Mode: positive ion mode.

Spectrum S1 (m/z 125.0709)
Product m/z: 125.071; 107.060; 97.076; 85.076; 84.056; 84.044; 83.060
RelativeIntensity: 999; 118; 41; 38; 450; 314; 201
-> Ion formula C6H9N2O+; adduct and structure open. Class: Diazines. Eluted at 11.8 min.
Annotated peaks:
83.060 C4H7N2+ loss of C2H2O
84.044 C4H6NO+ loss of C2H3N
97.076 C5H9N2+ loss of CO
107.060 C6H7N2+ loss of H2O
125.071 C6H9N2O+ (precursor)

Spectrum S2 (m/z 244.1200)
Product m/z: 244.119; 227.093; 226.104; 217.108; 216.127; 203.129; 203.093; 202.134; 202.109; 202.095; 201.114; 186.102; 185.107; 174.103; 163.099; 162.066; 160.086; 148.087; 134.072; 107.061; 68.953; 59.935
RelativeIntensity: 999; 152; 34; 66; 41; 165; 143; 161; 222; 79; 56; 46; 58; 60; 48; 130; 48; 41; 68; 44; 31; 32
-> Precursor loses NH3 to 227.093, HCN to 217.108, C2H2O to 202.109, HNCO to 201.114. By mass alone: 174.103 C10H12N3+, 160.086 C9H10N3+, 148.087 C8H10N3+, 134.072 C7H8N3+, 107.061 C6H7N2+. Eluted at 11.7 min.

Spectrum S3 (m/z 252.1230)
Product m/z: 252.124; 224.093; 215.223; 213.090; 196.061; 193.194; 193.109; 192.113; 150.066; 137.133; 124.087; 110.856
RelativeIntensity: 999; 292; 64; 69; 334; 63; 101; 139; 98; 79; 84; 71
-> Tentative composition C13H18NO4+. A better scan would help confirm this. Eluted at 11.8 min.

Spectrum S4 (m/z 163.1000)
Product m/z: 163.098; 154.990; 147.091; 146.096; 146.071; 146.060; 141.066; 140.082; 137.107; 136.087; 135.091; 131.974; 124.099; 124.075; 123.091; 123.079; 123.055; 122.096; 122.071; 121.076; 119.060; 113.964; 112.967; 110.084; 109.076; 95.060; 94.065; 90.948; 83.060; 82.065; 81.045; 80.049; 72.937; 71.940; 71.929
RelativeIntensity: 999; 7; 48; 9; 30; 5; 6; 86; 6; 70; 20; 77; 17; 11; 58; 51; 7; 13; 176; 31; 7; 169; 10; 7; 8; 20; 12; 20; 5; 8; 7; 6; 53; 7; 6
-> By mass alone: 146.096 C10H12N+, 124.075 C7H10NO+, 94.065 C6H8N+. Eluted at 11.8 min.

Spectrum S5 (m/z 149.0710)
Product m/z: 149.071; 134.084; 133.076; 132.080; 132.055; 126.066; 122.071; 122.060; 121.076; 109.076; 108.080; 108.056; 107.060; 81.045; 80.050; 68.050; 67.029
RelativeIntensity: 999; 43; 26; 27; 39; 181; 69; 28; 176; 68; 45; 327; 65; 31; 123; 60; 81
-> Tentative composition C8H9N2O+. May be an in-source fragment. Eluted at 11.7 min.

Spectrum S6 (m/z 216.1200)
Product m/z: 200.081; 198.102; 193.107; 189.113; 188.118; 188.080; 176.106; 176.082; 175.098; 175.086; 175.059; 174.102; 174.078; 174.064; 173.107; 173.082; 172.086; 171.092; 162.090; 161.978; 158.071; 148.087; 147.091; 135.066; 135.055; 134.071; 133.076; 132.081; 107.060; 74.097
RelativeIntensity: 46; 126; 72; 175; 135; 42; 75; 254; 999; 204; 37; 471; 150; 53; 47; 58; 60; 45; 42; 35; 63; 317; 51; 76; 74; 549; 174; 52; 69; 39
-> By mass alone: 148.087 C8H10N3+, 134.071 C7H8N3+, 133.076 C8H9N2+, 107.060 C6H7N2+. Eluted at 11.7 min.

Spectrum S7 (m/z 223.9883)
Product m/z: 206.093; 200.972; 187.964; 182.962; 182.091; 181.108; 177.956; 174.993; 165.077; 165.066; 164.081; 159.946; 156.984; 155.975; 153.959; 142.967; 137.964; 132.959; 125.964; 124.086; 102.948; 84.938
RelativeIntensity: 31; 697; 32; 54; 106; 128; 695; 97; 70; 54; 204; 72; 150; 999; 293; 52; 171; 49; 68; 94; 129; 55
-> Reads as inorganic or metal-containing ion. Eluted at 11.8 min.

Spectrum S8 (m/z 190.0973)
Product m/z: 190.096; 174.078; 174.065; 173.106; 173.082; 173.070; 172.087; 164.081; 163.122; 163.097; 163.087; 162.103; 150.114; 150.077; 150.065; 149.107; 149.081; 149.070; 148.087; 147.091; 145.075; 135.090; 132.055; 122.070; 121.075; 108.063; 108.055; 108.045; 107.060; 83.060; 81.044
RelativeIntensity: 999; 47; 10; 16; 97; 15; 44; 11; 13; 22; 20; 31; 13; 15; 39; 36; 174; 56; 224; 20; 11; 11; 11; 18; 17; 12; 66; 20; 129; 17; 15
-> C10H12N3O+; most likely C10H11N3O as [M+H]+. No structure assigned. Eluted at 11.8 min.
Candidates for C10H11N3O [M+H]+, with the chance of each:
Cc1cc(C)n2c(=O)cc(C)nc2n1 (in silico): 0.10
not listed: 0.90
Annotated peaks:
81.044 C4H5N2+
83.060 C4H7N2+
107.060 C6H7N2+ loss of C4H5NO
108.045 C6H6NO+ loss of C4H6N2
108.055 C5H6N3+ loss of C5H6O
121.075 C7H9N2+ loss of C3H3NO
122.070 C6H8N3+ loss of C4H4O
145.075 C9H9N2+ loss of CH3NO
147.091 C9H11N2+ loss of HNCO
148.087 C8H10N3+ loss of C2H2O
149.070 C8H9N2O+ loss of C2H3N
150.065 C7H8N3O+ loss of C3H4
162.103 C9H12N3+ loss of CO
163.087 C9H11N2O+ loss of HCN
164.081 C8H10N3O+ loss of C2H2
172.087 C10H10N3+ loss of H2O
190.096 C10H12N3O+ (precursor)

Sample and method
Instrument: Q Exactive
Sample metadata: run type: blank
Study: SEED - Saliva Dataset
Keywords: saliva, human, SEED
